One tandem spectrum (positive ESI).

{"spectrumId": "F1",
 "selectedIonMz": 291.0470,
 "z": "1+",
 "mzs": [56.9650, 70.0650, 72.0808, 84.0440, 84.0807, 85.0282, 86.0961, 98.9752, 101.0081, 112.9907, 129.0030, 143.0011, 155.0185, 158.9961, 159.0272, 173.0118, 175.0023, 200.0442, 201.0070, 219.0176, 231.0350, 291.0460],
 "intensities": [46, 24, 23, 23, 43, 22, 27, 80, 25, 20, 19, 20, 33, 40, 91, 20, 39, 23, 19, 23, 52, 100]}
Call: Likely calcium adduct ion: CaC12H15N2O2S+. RT 0.4 min.

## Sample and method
Organism: Mus musculus
Acquired on: Q Exactive
Run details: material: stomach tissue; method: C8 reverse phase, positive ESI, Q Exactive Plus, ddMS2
Study: Mice GIMap Stomach Positive
